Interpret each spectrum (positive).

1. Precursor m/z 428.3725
(57.070 : 4) C4H9+
(69.070 : 4)
(71.086 : 4) C5H11+
(81.070 : 4)
(83.085 : 3)
(85.101 : 3)
(95.085 : 5) C7H11+
(97.101 : 2)
(101.060 : 3)
(109.101 : 3)
(111.044 : 3)
(129.054 : 2)
(143.070 : 2)
(311.294 : 100) C20H39O2+ (C5H11NO2 lost)
(312.297 : 14)
(428.373 : 35) C25H50NO4+ (precursor)
Result: Ion formula probably C25H50NO4+. Elutes at 7.6 min.

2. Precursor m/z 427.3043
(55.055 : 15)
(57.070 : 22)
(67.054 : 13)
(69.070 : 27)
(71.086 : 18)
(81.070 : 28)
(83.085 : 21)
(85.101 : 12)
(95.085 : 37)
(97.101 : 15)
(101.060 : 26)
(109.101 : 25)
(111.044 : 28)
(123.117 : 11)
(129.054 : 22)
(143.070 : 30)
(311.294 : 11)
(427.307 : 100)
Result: Ranked ion formulas (unconfirmed): C24H43O6+, score 0.84. Top candidate: [M+H]+ of C24H42O6. If C24H43O6+: assigned ions: 311.294 C20H39O2+, 143.070 C7H11O3+, 129.054 C6H9O3+, 123.117 C9H15+, 111.044 C6H7O2+, 109.101 C8H13+, 101.060 C5H9O2+, 97.101 C7H13+, 95.085 C7H11+, 85.101 C6H13+, 83.085 C6H11+, 81.070 C6H9+, 71.086 C5H11+, 69.070 C5H9+, 67.054 C5H7+, 57.070 C4H9+, 55.055 C4H7+. Elutes at 7.6 min.

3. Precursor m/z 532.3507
(57.070 : 27) C4H9+
(69.070 : 6) C5H9+
(71.086 : 29) C5H11+
(83.085 : 8) C6H11+
(85.101 : 20) C6H13+
(89.060 : 100) C4H9O2+
(95.085 : 9) C7H11+
(97.101 : 8) C7H13+
(101.060 : 5) C5H9O2+
(109.101 : 6) C8H13+
(111.044 : 5) C6H7O2+
(133.086 : 56) C6H13O3+
(177.112 : 12) C8H17O4+
(185.081 : 6) C9H13O4+
(239.149 : 23) C10H23O6+
(285.279 : 6) C18H37O2+
(435.367 : 91) C24H51O6+ (H3NO3S lost)
(436.371 : 12)
Result: [M+NH4]+ of C24H50O9S; a weak lead is CCCCCCCCCCCCCCOCCOCCOCCOCCOCCOS(=O)(=O)O or something close to it. Elutes at 7.5 min.
Candidates for C24H50O9S [M+NH4]+, with the chance of each: CCCCCCCCCCCCCCOCCOCCOCCOCCOCCOS(=O)(=O)O (0.67); not listed (0.33)

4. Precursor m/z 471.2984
(57.070 : 35) C4H9+
(69.070 : 9) C5H9+
(71.086 : 33) C5H11+
(81.070 : 11) C6H9+
(83.085 : 10) C6H11+
(85.101 : 22) C6H13+
(87.044 : 7) C4H7O2+
(89.060 : 100) C4H9O2+
(95.085 : 12) C7H11+
(97.101 : 8) C7H13+
(107.070 : 8) C4H11O3+
(109.101 : 8) C8H13+
(111.044 : 8) C6H7O2+
(130.086 : 7)
(133.086 : 44) C6H13O3+
(177.112 : 11) C8H17O4+
(195.123 : 38) C8H19O5+
(391.341 : 38) C22H47O5+ (SO3 lost)
Result: Ion C22H47O8S+, likely [M+H]+ of C22H46O8S; structure open. Elutes at 7.5 min.
Candidates for C22H46O8S [M+H]+, with the chance of each: CCCCCCCCCCCCCCOCCOCCOCCOCCOS(=O)(=O)O (0.49); not listed (0.51)

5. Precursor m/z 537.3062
(57.070 : 3)
(67.054 : 3)
(69.070 : 2)
(71.086 : 3)
(81.070 : 3)
(85.101 : 2)
(87.044 : 3)
(89.060 : 3)
(95.085 : 4) C7H11+
(97.101 : 2)
(109.101 : 4)
(143.070 : 2)
(255.232 : 5) C16H31O2+
(383.294 : 3)
(401.305 : 7)
(413.324 : 3)
(457.350 : 100) C24H50NaO6+ (SO3 lost)
(458.353 : 12)
Result: [M+Na]+ of C24H50O9S; a weak lead is CCCCCCCCCCCCCCOCCOCCOCCOCCOCCOS(=O)(=O)O or something close to it. Class: Organic sulfuric acids and derivatives. Elutes at 7.6 min.
Candidates for C24H50O9S [M+Na]+, with the chance of each: CCCCCCCCCCCCCCOCCOCCOCCOCCOCCOS(=O)(=O)O (0.68); not listed (0.32)

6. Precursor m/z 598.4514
(57.070 : 5) C4H9+
(59.049 : 3)
(71.086 : 5) C5H11+
(85.101 : 3)
(89.060 : 20) C4H9O2+
(95.085 : 2)
(133.086 : 12) C6H13O3+
(177.112 : 4) C8H17O4+
(255.232 : 100) C16H31O2+
(256.235 : 9)
Result: [M+NH4]+ of C30H60O10; probably CCCCCCCCCCCCCC(=O)OCCOCCOCCOCCOCCOCCOCCOCCO or a near isomer. Class: Fatty Acyls. Elutes at 7.7 min.
Candidates for C30H60O10 [M+NH4]+, with the chance of each: CCCCCCCCCCCCCC(=O)OCCOCCOCCOCCOCCOCCOCCOCCO (0.74); not listed (0.26)

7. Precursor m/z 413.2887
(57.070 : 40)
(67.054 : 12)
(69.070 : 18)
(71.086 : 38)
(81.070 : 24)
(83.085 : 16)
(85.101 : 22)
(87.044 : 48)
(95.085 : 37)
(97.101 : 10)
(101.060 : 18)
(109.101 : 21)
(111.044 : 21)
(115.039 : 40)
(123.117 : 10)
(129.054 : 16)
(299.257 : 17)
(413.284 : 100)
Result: Ranked ion formulas (unconfirmed): C23H41O6+, score 0.85. Top candidate: [M+H]+ of C23H40O6. If C23H41O6+: fragments: 299.257 C18H35O3+, 129.054 C6H9O3+, 123.117 C9H15+, 115.039 C5H7O3+, 111.044 C6H7O2+, 109.101 C8H13+, 101.060 C5H9O2+, 97.101 C7H13+, 95.085 C7H11+, 87.044 C4H7O2+, 85.101 C6H13+, 83.085 C6H11+, 81.070 C6H9+, 71.086 C5H11+, 69.070 C5H9+, 67.054 C5H7+, 57.070 C4H9+. Elutes at 7.7 min.

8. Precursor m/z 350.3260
(57.070 : 57) C4H9+
(59.049 : 14) C3H7O+
(69.070 : 3)
(71.086 : 61) C5H11+
(83.085 : 3)
(85.101 : 50) C6H13+
(89.060 : 100)
(97.101 : 3)
(99.117 : 7) C7H15+
(107.070 : 8) C4H11O3+
(117.091 : 5) C6H13O2+
(130.086 : 6)
(133.086 : 25)
(151.096 : 77) C6H15O4+ (C13H29N lost)
(152.100 : 3)
(257.247 : 3)
(333.301 : 25) C19H41O4+ (NH3 lost)
(334.304 : 3)
Result: [M+NH4]+ of C19H40O4; a weak lead is 2-[2-(2-tridecoxyethoxy)ethoxy]ethanol, CCCCCCCCCCCCCOCCOCCOCCO or something close to it. Class: Organooxygen compounds. Elutes at 7.7 min.
Candidates for C19H40O4 [M+NH4]+, with the chance of each: 2-[2-(2-tridecoxyethoxy)ethoxy]ethanol, CCCCCCCCCCCCCOCCOCCOCCO (0.58); 2-[2-[2-(11-methyldodecoxy)ethoxy]ethoxy]ethanol, CC(C)CCCCCCCCCCOCCOCCOCCO (0.07); not listed (0.35)

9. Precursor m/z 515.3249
(57.070 : 32) C4H9+
(59.049 : 36) C3H7O+
(69.070 : 12) C5H9+
(71.086 : 34) C5H11+
(81.070 : 17) C6H9+
(83.085 : 15) C6H11+
(85.101 : 24) C6H13+
(89.060 : 100) C4H9O2+
(95.085 : 18) C7H11+
(97.101 : 13) C7H13+
(101.060 : 10) C5H9O2+
(109.101 : 10) C8H13+
(117.091 : 11) C6H13O2+
(133.086 : 55) C6H13O3+
(177.112 : 13) C8H17O4+
(239.149 : 24) C10H23O6+
(435.367 : 27) C24H51O6+ (SO3 lost)
(473.324 : 12)
Result: Ion formula probably C24H51O9S+. Elutes at 7.6 min.
Candidates for C24H50O9S [M+H]+, with the chance of each: CCCCCCCCCCCCCCOCCOCCOCCOCCOCCOS(=O)(=O)O (0.29); not listed (0.71)

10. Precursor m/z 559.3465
(57.070 : 20) C4H9+
(59.049 : 18) C3H7O+
(69.070 : 12) C5H9+
(71.086 : 21) C5H11+
(81.070 : 18) C6H9+
(85.101 : 13) C6H13+
(95.085 : 24) C7H11+
(101.060 : 36) C5H9O2+
(109.101 : 15) C8H13+
(111.044 : 49) C6H7O2+
(129.054 : 37) C6H9O3+
(147.065 : 21) C6H11O4+
(185.081 : 70) C9H13O4+
(203.091 : 25) C9H15O5+
(285.242 : 36) C17H33O3+
(331.138 : 13) C15H23O8+
(413.289 : 100) C23H41O6+ (C6H10O4 lost)
(427.305 : 23) C24H43O6+ (C5H8O4 lost)
Result: Ion formula probably C29H51O10+. Elutes at 7.7 min.

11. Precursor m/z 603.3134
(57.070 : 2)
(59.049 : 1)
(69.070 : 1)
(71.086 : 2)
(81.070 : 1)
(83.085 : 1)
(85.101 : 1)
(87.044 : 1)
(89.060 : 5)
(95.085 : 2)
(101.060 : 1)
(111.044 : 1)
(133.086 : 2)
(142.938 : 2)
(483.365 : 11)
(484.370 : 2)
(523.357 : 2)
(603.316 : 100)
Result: Precursor loses SO3 to 523.357. Small ions: 133.086 C6H13O3+, 111.044 C6H7O2+, 101.060 C5H9O2+, 95.085 C7H11+, 89.060 C4H9O2+, 87.044 C4H7O2+, 85.101 C6H13+, 83.085 C6H11+, 81.070 C6H9+, 71.086 C5H11+, 69.070 C5H9+, 59.049 C3H7O+, 57.070 C4H9+. Commonly read as 133.086 (polyethylene glycol unit), 89.060 (polyethylene glycol unit), though other structures fit. Elutes at 7.6 min.

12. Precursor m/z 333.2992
(57.034 : 2)
(57.070 : 99) C4H9+
(58.073 : 2)
(59.049 : 33) C3H7O+
(69.070 : 4)
(71.086 : 100) C5H11+
(72.089 : 3)
(83.085 : 5) C6H11+
(85.101 : 79) C6H13+
(86.104 : 3)
(89.060 : 93)
(97.101 : 4)
(99.117 : 6) C7H15+
(107.070 : 7) C4H11O3+
(117.091 : 7) C6H13O2+
(130.086 : 7)
(133.086 : 17)
(151.096 : 35) C6H15O4+ (C13H26 lost)
Result: [M+H]+ of C19H40O4; a weak lead is 2-[2-(2-tridecoxyethoxy)ethoxy]ethanol, CCCCCCCCCCCCCOCCOCCOCCO or something close to it. Class: Organooxygen compounds. Elutes at 7.7 min.
Candidates for C19H40O4 [M+H]+, with the chance of each: 2-[2-(2-tridecoxyethoxy)ethoxy]ethanol, CCCCCCCCCCCCCOCCOCCOCCO (0.63); 2-[2-[2-(11-methyldodecoxy)ethoxy]ethoxy]ethanol, CC(C)CCCCCCCCCCOCCOCCOCCO (0.04); not listed (0.33)

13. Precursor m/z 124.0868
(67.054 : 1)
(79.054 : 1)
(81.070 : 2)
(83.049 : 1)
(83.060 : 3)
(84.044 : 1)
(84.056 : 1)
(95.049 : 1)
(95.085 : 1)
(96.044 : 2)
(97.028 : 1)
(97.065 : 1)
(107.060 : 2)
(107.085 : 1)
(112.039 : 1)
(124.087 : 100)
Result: Composition C6H10N3+; not identified further. Elutes at 7.7 min.

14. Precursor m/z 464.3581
(57.070 : 43) C4H9+
(71.086 : 45) C5H11+
(81.070 : 10) C6H9+
(83.085 : 8) C6H11+
(85.101 : 32) C6H13+
(89.060 : 92)
(95.085 : 11) C7H11+
(101.060 : 8) C5H9O2+
(111.044 : 11) C6H7O2+
(133.086 : 40)
(151.096 : 31) C6H15O4+
(155.070 : 32) C8H11O3+
(155.106 : 10) C9H15O2+
(157.086 : 9) C8H13O3+
(173.081 : 100) C8H13O4+
(177.112 : 7)
(261.133 : 71)
(319.284 : 30) C18H39O4+ (C6H11NO3 lost)
Result: [M+NH4]+ of C24H46O7; a weak lead is 6-[2-[2-(2-dodecoxyethoxy)ethoxy]ethoxy]-6-oxohexanoic acid, CCCCCCCCCCCCOCCOCCOCCOC(=O)CCCCC(=O)O or something close to it. Elutes at 7.7 min.
Candidates for C24H46O7 [M+NH4]+, with the chance of each: 6-[2-[2-(2-dodecoxyethoxy)ethoxy]ethoxy]-6-oxohexanoic acid, CCCCCCCCCCCCOCCOCCOCCOC(=O)CCCCC(=O)O (0.60); not listed (0.40)

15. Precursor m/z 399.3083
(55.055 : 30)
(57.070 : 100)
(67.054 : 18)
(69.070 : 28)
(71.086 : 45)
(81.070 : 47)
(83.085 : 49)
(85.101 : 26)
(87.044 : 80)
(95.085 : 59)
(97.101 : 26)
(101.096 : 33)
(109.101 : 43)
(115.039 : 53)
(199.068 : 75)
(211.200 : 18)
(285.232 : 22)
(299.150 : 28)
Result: Small ions: 115.039 C5H7O3+, 109.101 C8H13+, 101.096 C6H13O+, 97.101 C7H13+, 95.085 C7H11+, 87.044 C4H7O2+, 85.101 C6H13+, 83.085 C6H11+, 81.070 C6H9+, 71.086 C5H11+, 69.070 C5H9+, 67.054 C5H7+, 57.070 C4H9+, 55.055 C4H7+. Elutes at 7.5 min.

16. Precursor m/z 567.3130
(57.070 : 11) C4H9+
(59.049 : 17) C3H7O+
(71.086 : 11) C5H11+
(85.101 : 6) C6H13+
(87.044 : 5) C4H7O2+
(89.060 : 18) C4H9O2+
(95.085 : 3) C7H11+
(111.044 : 3) C6H7O2+
(133.086 : 9) C6H13O3+
(169.047 : 4) C6H10NaO4+
(173.081 : 4) C8H13O4+
(201.112 : 5) C10H17O4+
(255.232 : 7) C16H31O2+
(339.105 : 8) C14H20NaO8+
(421.255 : 13) C22H38NaO6+ (C6H10O4 lost)
(435.271 : 14) C23H40NaO6+ (C5H8O4 lost)
(449.286 : 4) C24H42NaO6+ (C4H6O4 lost)
(567.310 : 100) C28H48NaO10+ (precursor)
Result: Ion C28H48NaO10+, likely [M+Na]+ of C28H48O10; structure open. This scan alone may not settle the call. Elutes at 7.6 min.

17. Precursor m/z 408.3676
(57.070 : 31) C4H9+
(69.070 : 4)
(71.086 : 32) C5H11+
(73.065 : 3)
(81.070 : 4)
(83.085 : 4)
(85.101 : 22) C6H13+
(87.044 : 5) C4H7O2+
(89.060 : 100)
(97.101 : 4) C7H13+
(107.070 : 8) C4H11O3+
(130.086 : 7)
(133.086 : 44)
(151.096 : 6) C6H15O4+
(177.112 : 11)
(195.123 : 36) C8H19O5+
(391.342 : 40) C22H47O5+ (NH3 lost)
(392.345 : 6)
Result: [M+NH4]+ of C22H46O5; a weak lead is 2-[2-[2-(2-tetradecoxyethoxy)ethoxy]ethoxy]ethanol, CCCCCCCCCCCCCCOCCOCCOCCOCCO or something close to it. Elutes at 7.5 min.
Candidates for C22H46O5 [M+NH4]+, with the chance of each: 2-[2-[2-(2-tetradecoxyethoxy)ethoxy]ethoxy]ethanol, CCCCCCCCCCCCCCOCCOCCOCCOCCO (0.67); not listed (0.33)

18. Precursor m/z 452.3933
(57.070 : 31) C4H9+
(69.070 : 5) C5H9+
(71.086 : 36) C5H11+
(73.065 : 4) C4H9O+
(83.085 : 5) C6H11+
(85.101 : 25) C6H13+
(87.044 : 6) C4H7O2+
(89.060 : 100)
(95.085 : 5) C7H11+
(97.101 : 6) C7H13+
(103.039 : 7) C4H7O3+
(130.086 : 6)
(133.086 : 55)
(151.096 : 5) C6H15O4+
(177.112 : 11)
(239.149 : 22) C10H23O6+
(435.368 : 31) C24H51O6+ (NH3 lost)
(436.371 : 6)
Result: [M+NH4]+ of C24H50O6; a weak lead is CCCCCCCCCCCCCCOCCOCCOCCOCCOCCO or something close to it. Class: Organooxygen compounds. Elutes at 7.6 min.
Candidates for C24H50O6 [M+NH4]+, with the chance of each: CCCCCCCCCCCCCCOCCOCCOCCOCCOCCO (0.54); not listed (0.46)

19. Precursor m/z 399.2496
(55.054 : 30) C4H7+
(57.070 : 100) C4H9+
(67.054 : 23) C5H7+
(69.070 : 28) C5H9+
(71.086 : 48) C5H11+
(81.070 : 50) C6H9+
(83.085 : 48) C6H11+
(85.101 : 28) C6H13+
(87.044 : 83) C4H7O2+
(95.085 : 69) C7H11+
(97.101 : 29) C7H13+
(101.096 : 34) C6H13O+
(109.101 : 48) C8H13+
(115.039 : 66) C5H7O3+
(123.117 : 21) C9H15+
(199.073 : 76) C6H16O5P+
(285.242 : 28) C17H33O3+ (CH7O4P lost)
(299.161 : 35) C12H28O6P+ (C6H12O lost)
Result: Tentatively Tri(butoxyethyl)phosphate, CCCCOCCOP(=O)(OCCOCCCC)OCCOCCCC (C18H39O7P, [M+H]+). Elutes at 7.5 min.
Candidates for C18H39O7P [M+H]+, with the chance of each: Tri(butoxyethyl)phosphate, CCCCOCCOP(=O)(OCCOCCCC)OCCOCCCC (0.64); tris[2-(2-methylpropoxy)ethyl] phosphate, CC(C)COCCOP(=O)(OCCOCC(C)C)OCCOCC(C)C (0.03); tris(2-butan-2-yloxyethyl) phosphate, CCC(C)OCCOP(=O)(OCCOC(C)CC)OCCOC(C)CC (0.03); not listed (0.30)

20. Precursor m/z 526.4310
(57.070 : 27) C4H9+
(59.049 : 11) C3H7O+
(71.086 : 32) C5H11+
(73.065 : 4) C4H9O+
(83.085 : 4) C6H11+
(85.101 : 26) C6H13+
(87.044 : 5) C4H7O2+
(89.060 : 100)
(97.101 : 5) C7H13+
(117.091 : 5) C6H13O2+
(130.086 : 6)
(133.086 : 69)
(177.112 : 22)
(257.247 : 4)
(283.174 : 5) C12H27O7+
(327.201 : 35) C14H31O8+ (C13H29N lost)
(447.261 : 9)
(509.405 : 10) C27H57O8+ (NH3 lost)
Result: [M+NH4]+ of C27H56O8; a weak lead is CCCCCCCCCCCCCOCCOCCOCCOCCOCCOCCOCCO or something close to it. Class: Organooxygen compounds. Elutes at 7.6 min.
Candidates for C27H56O8 [M+NH4]+, with the chance of each: CCCCCCCCCCCCCOCCOCCOCCOCCOCCOCCOCCO (0.68); CC(C)CCCCCCCCCCOCCOCCOCCOCCOCCOCCOCCO (0.04); not listed (0.28)

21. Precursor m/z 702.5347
(57.070 : 55) C4H9+
(59.049 : 31) C3H7O+
(71.086 : 66) C5H11+
(83.085 : 6) C6H11+
(85.101 : 66) C6H13+
(87.044 : 16) C4H7O2+
(89.060 : 100) C4H9O2+
(95.085 : 6) C7H11+
(99.117 : 8) C7H15+
(117.091 : 15) C6H13O2+
(130.086 : 6)
(133.086 : 68) C6H13O3+
(141.164 : 5) C10H21+
(177.112 : 24) C8H17O4+
(199.206 : 10) C13H27O+
(215.128 : 5) C11H19O4+
(257.247 : 14) C16H33O2+
(371.228 : 8) C16H35O9+
Result: Ion C35H76NO12+, likely [M+NH4]+ of C35H72O12; structure open. Class: Organooxygen compounds. Elutes at 7.5 min.
Candidates for C35H72O12 [M+NH4]+, with the chance of each: CCCCCCCCCCOCC(C)OCC(C)OCC(C)OCCOCCOCCOCCOCCOCCOCCOCCO (in silico) (0.15); CCCCCCCCCCCCCOCCOCCOCCOCCOCCOCCOCCOCCOCCOCCOCCO (0.04); not listed (0.81)

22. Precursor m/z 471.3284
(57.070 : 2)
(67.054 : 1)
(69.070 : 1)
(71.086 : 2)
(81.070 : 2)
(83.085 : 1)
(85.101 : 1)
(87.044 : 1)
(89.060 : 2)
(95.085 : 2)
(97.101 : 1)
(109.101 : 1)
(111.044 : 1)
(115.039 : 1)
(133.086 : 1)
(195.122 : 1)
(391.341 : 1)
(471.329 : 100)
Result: Ranked ion formulas (unconfirmed): C24H48NaO7+, score 0.23. Small ions: 133.086 C6H13O3+, 115.039 C5H7O3+, 111.044 C6H7O2+, 109.101 C8H13+, 97.101 C7H13+, 95.085 C7H11+, 89.060 C4H9O2+, 87.044 C4H7O2+, 85.101 C6H13+, 83.085 C6H11+, 81.070 C6H9+, 71.086 C5H11+, 69.070 C5H9+, 67.054 C5H7+, 57.070 C4H9+. Commonly read as 133.086 (polyethylene glycol unit), 89.060 (polyethylene glycol unit), though other structures fit. Elutes at 7.7 min.

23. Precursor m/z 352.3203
(57.070 : 43) C4H9+
(67.054 : 42) C5H7+
(69.070 : 29) C5H9+
(71.086 : 43) C5H11+
(81.070 : 78) C6H9+
(83.085 : 32) C6H11+
(85.101 : 22) C6H13+
(89.060 : 30)
(95.085 : 92) C7H11+
(97.101 : 23) C7H13+
(109.101 : 49) C8H13+
(121.101 : 17) C9H13+
(123.117 : 35) C9H15+
(135.117 : 18) C10H15+
(137.133 : 17) C10H17+
(151.096 : 18)
(335.294 : 100) C22H39O2+ (NH3 lost)
(352.320 : 45) C22H42NO2+ (precursor)
Result: Ion C22H42NO2+, likely [M+NH4]+ of C22H38O2; structure open. Class: Fatty Acyls. Elutes at 7.7 min.

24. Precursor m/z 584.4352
(57.070 : 20) C4H9+
(59.049 : 100) C3H7O+
(71.086 : 10) C5H11+
(73.065 : 2)
(85.101 : 8) C6H13+
(87.044 : 13) C4H7O2+
(89.060 : 26) C4H9O2+
(97.101 : 3)
(101.096 : 3)
(103.039 : 6) C4H7O3+
(115.112 : 22) C7H15O+
(117.091 : 9) C6H13O2+
(133.086 : 15) C6H13O3+
(173.153 : 27) C10H21O2+
(177.112 : 5) C8H17O4+
(231.195 : 3)
(567.449 : 3)
(584.437 : 4) C29H62NO10+ (precursor)
Result: Ion formula probably C29H62NO10+. Elutes at 7.6 min.

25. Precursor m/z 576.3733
(57.070 : 15) C4H9+
(71.086 : 16) C5H11+
(89.060 : 12) C4H9O2+
(95.085 : 17) C7H11+
(101.060 : 18) C5H9O2+
(111.044 : 29) C6H7O2+
(129.054 : 24) C6H9O3+
(143.070 : 16) C7H11O3+
(185.081 : 58) C9H13O4+
(199.096 : 12) C10H15O4+
(203.091 : 23) C9H15O5+
(285.242 : 41) C17H33O3+
(331.138 : 28) C15H23O8+
(399.274 : 16) C22H39O6+ (C7H15NO4 lost)
(413.289 : 100) C23H41O6+ (C6H13NO4 lost)
(414.293 : 12)
(427.305 : 46) C24H43O6+ (C5H11NO4 lost)
(441.321 : 18) C25H45O6+ (C4H9NO4 lost)
Result: Ion formula probably C29H54NO10+. Elutes at 7.8 min.

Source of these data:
Source given for the study: built environment
MS platform: Q Exactive
Sample metadata: method: C18 positive ESI Q Exactive Plus; surface location: stair_handrail; material: metal surface swab; extract: 50% ethanol; setting: office building
Dataset: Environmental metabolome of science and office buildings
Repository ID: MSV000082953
